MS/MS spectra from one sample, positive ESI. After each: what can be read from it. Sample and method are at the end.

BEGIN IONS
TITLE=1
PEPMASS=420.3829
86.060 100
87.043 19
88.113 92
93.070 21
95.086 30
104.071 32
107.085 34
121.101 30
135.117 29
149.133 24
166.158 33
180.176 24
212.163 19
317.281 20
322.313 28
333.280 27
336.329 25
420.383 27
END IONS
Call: Ion formula probably C27H50NO2+. RT 7.7 min.
Annotated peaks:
86.060 C4H8NO+
88.113 C5H14N+
93.070 C7H9+
95.086 C7H11+
104.071 C4H10NO2+
107.085 C8H11+
121.101 C9H13+
135.117 C10H15+
149.133 C11H17+
166.158 C11H20N+
333.280 C22H37O2+ (C5H13N lost)
420.383 C27H50NO2+ (precursor)
Candidates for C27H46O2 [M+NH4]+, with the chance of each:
0.28 25-Hydroxycholesterol, CC(CCCC(C)(C)O)C1CCC2C3CC=C4CC(O)CCC4(C)C3CCC12C
0.06 26-hydroxycholesterol, CC(CO)CCCC(C)C1CCC2C3CC=C4CC(O)CCC4(C)C3CCC12C
0.06 cholest-5-ene-3beta,24-diol, CC(C)C(O)CCC(C)C1CCC2C3CC=C4CC(O)CCC4(C)C3CCC12C
0.60 other

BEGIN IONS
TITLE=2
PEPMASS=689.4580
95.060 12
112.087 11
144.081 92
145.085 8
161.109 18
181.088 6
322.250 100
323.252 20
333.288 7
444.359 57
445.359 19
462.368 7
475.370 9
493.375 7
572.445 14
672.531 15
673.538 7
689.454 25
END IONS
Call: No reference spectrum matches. No formula scored well. Fragments with one fitting formula: 112.087 C5H10N3+, 95.060 C5H7N2+. RT 7.1 min.

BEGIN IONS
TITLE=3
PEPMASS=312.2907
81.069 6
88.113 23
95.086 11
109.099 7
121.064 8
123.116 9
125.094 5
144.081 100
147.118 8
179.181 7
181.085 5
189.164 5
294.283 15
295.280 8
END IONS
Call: The ion is C19H38NO2+. RT 7.3 min.

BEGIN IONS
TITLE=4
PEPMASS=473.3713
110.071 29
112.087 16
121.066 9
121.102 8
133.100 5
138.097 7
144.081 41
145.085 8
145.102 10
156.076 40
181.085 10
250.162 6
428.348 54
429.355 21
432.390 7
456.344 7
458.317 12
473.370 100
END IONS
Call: The ion is C27H50N2NaO3+. This ion alone may not settle the call. RT 7.5 min.

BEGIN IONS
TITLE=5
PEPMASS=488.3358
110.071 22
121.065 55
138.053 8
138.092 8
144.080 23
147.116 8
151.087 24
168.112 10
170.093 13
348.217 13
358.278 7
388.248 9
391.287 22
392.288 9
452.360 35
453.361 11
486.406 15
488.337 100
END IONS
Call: The ion is C27H47NNaO5+. This ion alone may not settle the call. RT 7.5 min.

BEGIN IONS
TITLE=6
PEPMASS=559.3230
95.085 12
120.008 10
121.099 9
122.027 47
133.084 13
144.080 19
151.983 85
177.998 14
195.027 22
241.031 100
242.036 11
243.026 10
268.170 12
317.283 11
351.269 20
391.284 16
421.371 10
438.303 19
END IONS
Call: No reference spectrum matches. No formula scored well. Fragments with one fitting formula: 95.085 C7H11+. RT 7.8 min.

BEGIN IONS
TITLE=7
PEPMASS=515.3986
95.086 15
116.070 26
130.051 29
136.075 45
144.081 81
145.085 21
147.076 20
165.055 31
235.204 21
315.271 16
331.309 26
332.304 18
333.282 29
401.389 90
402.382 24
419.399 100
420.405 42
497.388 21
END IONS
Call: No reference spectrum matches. No formula scored well. Mass differences fit H2O to 497.388. Fragments with one fitting formula: 130.051 C5H8NO3+, 116.070 C5H10NO2+, 95.086 C7H11+. RT 7.9 min.

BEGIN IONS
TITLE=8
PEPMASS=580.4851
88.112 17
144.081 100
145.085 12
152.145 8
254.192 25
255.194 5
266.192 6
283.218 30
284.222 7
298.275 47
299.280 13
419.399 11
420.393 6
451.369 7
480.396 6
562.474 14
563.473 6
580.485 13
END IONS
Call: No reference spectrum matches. Tentative formulas, best first: C37H62N3O2+ 0.54. The first would be C37H61N3O2 as [M+H]+. If C37H62N3O2+: fragment formulas: 562.474 C37H60N3O+, 480.396 C31H50N3O+, 451.369 C30H47N2O+, 419.399 C27H51N2O+, 298.275 C18H36NO2+, 283.218 C19H27N2+, 266.192 C19H24N+, 254.192 C18H24N+, 152.145 C10H18N+, 88.112 C5H14N+. Mass differences fit H2O to 562.474. RT 7.2 min.

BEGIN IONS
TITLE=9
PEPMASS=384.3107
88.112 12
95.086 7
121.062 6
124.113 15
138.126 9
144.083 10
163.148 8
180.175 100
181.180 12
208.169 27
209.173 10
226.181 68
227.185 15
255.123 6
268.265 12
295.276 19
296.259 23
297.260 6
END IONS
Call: Ion formula probably C22H42NO4+. RT 7.5 min.
Annotated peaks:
88.112 C5H14N+
95.086 C7H11+
124.113 C8H14N+
163.148 C12H19+
180.175 C12H22N+
226.181 C13H24NO2+ (C9H18O2 lost)
268.265 C17H34NO+ (C5H8O3 lost)
296.259 C18H34NO2+ (C4H8O2 lost)

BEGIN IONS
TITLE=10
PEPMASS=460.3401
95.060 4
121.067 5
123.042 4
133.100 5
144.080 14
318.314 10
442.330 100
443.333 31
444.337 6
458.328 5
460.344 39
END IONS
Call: Ion formula probably C26H47NNaO4+. RT 7.7 min.
Annotated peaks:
318.314 C20H41NNa+ (C6H6O4 lost)
442.330 C26H45NNaO3+ (H2O lost)
460.344 C26H47NNaO4+ (precursor)

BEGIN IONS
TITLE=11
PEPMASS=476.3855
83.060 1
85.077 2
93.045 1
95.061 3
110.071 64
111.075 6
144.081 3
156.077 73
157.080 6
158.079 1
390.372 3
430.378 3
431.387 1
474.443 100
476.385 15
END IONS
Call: Ion C28H50N3O3+, likely [M+H]+ of C28H49N3O3; structure open. Likely class: Carboxylic acids and derivatives. RT 7.7 min.
Annotated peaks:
110.071 C5H8N3+
156.077 C6H10N3O2+
476.385 C28H50N3O3+ (precursor)
Candidates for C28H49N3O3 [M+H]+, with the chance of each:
0.12 CCCCCCCCCCC=CCCCCCCCCCC(=O)NC(Cc1ncc[nH]1)C(=O)O (in silico)
0.88 other

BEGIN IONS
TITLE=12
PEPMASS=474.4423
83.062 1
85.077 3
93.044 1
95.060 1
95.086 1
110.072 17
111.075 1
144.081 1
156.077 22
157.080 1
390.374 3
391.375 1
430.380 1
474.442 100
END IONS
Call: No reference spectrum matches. No formula scored well. Fragments with one fitting formula: 156.077 C6H10N3O2+, 85.077 C4H9N2+. RT 7.6 min.

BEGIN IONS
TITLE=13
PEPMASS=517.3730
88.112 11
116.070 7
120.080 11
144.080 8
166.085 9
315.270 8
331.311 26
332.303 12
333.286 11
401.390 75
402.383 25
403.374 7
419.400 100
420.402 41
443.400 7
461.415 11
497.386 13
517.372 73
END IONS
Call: Ion formula probably C27H50N4NaO4+. This ion alone may not settle the call. RT 7.8 min.

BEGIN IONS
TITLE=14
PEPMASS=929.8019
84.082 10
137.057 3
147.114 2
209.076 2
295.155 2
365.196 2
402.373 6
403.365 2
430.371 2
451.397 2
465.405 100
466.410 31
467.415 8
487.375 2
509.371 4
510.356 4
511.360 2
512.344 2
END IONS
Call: Ion formula probably C56H105N4O6+. This ion alone may not settle the call. RT 7.6 min.
Annotated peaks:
402.373 C27H48NO+
465.405 C28H53N2O3+

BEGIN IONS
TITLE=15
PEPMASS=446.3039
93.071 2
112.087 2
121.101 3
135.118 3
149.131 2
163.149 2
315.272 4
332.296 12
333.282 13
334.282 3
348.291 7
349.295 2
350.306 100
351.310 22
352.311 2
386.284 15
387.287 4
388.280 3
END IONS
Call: Ion formula probably C25H45KNO3+. This ion alone may not settle the call. RT 7.1 min.
Annotated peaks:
332.296 C22H38NO+ (C3H7KO2 lost)
348.291 C22H38NO2+ (C3H7KO lost)
350.306 C22H40NO2+ (C3H5KO lost)
386.284 C23H41KNO+ (C2H4O2 lost)

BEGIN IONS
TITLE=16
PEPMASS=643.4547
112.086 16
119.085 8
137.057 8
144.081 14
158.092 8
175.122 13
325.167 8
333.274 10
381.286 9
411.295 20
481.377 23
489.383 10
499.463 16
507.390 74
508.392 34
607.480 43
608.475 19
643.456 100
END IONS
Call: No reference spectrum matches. No formula scored well. Mass differences fit HCl to 607.480. Fragments with one fitting formula: 119.085 C9H11+, 112.086 C5H10N3+. RT 7.8 min.

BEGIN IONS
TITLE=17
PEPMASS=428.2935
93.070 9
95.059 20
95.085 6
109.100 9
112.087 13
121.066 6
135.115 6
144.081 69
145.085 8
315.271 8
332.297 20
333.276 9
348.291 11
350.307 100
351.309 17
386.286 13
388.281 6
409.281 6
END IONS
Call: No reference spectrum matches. No formula scored well. Fragments with one fitting formula: 121.066 C8H9O+, 112.087 C5H10N3+, 93.070 C7H9+. RT 7.1 min.

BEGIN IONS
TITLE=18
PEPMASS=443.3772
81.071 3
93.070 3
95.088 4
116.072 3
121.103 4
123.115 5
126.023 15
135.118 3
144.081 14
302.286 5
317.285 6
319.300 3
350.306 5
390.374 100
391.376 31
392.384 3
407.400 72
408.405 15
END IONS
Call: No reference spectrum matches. No formula scored well. Mass differences fit HCl to 407.400. RT 7.4 min.

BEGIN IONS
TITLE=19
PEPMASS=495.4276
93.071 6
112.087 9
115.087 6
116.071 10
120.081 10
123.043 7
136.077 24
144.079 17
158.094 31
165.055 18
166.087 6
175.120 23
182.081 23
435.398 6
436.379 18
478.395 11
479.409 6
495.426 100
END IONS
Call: Ion C28H55N4O3+, likely [M+H]+ of C28H54N4O3; structure open. Likely class: Carboxylic acids and derivatives. RT 7.7 min.
Annotated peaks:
93.071 C7H9+
112.087 C5H10N3+
115.087 C5H11N2O+
116.071 C5H10NO2+
120.081 C8H10N+
123.043 C5H5N3O+•
136.077 C8H10NO+
165.055 C9H9O3+
166.087 C9H12NO2+
175.120 C6H15N4O2+
182.081 C9H12NO3+
436.379 C27H50NO3+ (CH5N3 lost)
479.409 C28H53N3O3+•
495.426 C28H55N4O3+ (precursor)

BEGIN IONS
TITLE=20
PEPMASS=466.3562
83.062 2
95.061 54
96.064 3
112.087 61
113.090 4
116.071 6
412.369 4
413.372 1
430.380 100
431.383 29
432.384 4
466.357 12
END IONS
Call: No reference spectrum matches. No formula scored well. Mass differences fit HCl to 430.380. Fragments with one fitting formula: 116.071 C5H10NO2+, 112.087 C5H10N3+, 95.061 C5H7N2+. RT 7.5 min.

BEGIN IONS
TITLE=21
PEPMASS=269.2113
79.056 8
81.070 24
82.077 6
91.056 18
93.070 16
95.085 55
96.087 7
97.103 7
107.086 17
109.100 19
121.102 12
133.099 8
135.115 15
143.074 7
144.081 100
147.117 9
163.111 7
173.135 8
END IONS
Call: Ion formula probably C16H29O3+. RT 7.8 min.

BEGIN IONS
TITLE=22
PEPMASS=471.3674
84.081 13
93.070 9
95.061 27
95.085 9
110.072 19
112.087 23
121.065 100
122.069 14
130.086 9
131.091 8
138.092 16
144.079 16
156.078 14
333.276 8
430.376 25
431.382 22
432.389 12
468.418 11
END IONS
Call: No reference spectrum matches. No formula scored well. Fragments with one fitting formula: 138.092 C8H12NO+, 121.065 C8H9O+, 112.087 C5H10N3+, 110.072 C5H8N3+, 93.070 C7H9+, 84.081 C5H10N+. Often a marker: 110.072 (histidine immonium); isomers are possible. RT 7.6 min.

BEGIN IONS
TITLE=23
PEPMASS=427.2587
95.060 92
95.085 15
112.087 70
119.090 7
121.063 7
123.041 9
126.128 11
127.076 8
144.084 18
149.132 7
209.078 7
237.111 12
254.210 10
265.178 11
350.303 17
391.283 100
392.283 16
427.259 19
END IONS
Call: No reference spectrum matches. No formula scored well. Mass differences fit HCl to 391.283. Fragments with one fitting formula: 127.076 C7H11O2+, 126.128 C8H16N+, 112.087 C5H10N3+, 95.085 C7H11+, 95.060 C5H7N2+. RT 7.8 min.

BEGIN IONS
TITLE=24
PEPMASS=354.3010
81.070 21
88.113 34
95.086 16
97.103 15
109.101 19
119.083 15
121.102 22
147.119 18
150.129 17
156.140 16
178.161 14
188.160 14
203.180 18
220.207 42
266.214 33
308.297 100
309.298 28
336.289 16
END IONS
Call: The ion is C21H40NO3+. RT 7.5 min.

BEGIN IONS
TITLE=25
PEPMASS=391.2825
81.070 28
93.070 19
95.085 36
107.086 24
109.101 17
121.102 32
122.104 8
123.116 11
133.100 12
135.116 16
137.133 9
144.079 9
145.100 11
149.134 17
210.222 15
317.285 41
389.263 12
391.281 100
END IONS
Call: Ion formula probably C22H40NaO4+. RT 7.6 min.
Annotated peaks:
81.070 C6H9+
93.070 C7H9+
95.085 C7H11+
107.086 C8H11+
109.101 C8H13+
121.102 C9H13+
135.116 C10H15+
137.133 C10H17+
149.134 C11H17+
317.285 C22H37O+ (H3NaO3 lost)
391.281 C22H40NaO4+ (precursor)

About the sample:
MS platform: maXis
Preparation in this study: Fatty acids chemically coupled to amines; crude mixtures analysed by LC-MS/MS on a Bruker maXis Q-ToF in positive mode, Kinetex polar C18 column, water/acetonitrile with 0.1% formic acid gradient.
This injection: method: LC-MS/MS positive mode, maXis Q-ToF; run type: standard; material: synthetic N-acyl amide mixture from C22:2 fatty acid
Dataset: Synthetic mixtures of acyl amides
Tags: acyl amides, lipid
